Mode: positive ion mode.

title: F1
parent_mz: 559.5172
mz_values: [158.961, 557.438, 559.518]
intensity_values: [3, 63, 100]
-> Ion formula C34H68N2NaO2+; adduct and structure open. This ion alone may not settle the call. RT = 726 s

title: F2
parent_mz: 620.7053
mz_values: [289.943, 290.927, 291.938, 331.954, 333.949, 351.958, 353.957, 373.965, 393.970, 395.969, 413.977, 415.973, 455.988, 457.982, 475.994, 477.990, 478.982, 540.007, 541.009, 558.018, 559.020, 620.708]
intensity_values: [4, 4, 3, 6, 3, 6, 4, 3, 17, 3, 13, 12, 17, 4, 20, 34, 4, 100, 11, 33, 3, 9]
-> Likely inorganic or metal-containing ion. RT = 644 s

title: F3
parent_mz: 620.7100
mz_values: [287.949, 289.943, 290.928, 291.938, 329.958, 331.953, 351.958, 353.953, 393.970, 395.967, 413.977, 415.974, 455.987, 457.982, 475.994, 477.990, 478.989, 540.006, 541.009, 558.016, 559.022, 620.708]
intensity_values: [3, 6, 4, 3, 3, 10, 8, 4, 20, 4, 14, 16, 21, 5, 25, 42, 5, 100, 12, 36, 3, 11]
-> Likely inorganic or metal-containing ion. RT = 616 s

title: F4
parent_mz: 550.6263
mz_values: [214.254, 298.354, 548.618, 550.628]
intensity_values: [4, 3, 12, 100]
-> Best ion formula, uncertain: C38H80N+. RT = 729 s

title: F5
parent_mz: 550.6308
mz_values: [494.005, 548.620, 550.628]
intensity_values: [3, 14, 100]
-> Ion formula C38H80N+; adduct and structure open. This scan alone may not settle the call. RT = 613 s

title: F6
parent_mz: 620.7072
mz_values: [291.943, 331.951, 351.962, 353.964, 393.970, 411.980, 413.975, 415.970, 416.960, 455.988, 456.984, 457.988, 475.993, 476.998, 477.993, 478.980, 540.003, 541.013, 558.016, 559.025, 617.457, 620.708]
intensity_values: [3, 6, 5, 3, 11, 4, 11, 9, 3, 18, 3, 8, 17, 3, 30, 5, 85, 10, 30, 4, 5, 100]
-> Likely inorganic or metal-containing ion. RT = 705 s

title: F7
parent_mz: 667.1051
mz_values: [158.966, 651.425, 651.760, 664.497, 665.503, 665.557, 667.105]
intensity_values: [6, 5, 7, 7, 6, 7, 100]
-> Likely inorganic or metal-containing ion. RT = 701 s

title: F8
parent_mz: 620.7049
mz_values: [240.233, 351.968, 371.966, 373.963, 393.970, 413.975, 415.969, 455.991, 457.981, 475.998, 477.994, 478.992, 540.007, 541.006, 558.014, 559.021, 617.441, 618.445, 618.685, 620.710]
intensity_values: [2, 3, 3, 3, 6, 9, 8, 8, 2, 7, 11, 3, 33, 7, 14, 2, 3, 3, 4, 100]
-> Likely inorganic or metal-containing ion. RT = 744 s

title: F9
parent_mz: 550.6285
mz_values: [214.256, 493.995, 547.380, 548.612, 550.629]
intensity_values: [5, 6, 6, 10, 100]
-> Ion formula C38H80N+; adduct and structure open. RT = 569 s

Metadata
Acquired on: maXis
Method: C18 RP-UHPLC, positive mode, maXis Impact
Run type: blank
Study: GFOP - Food - Plate6 chocolate tea egg
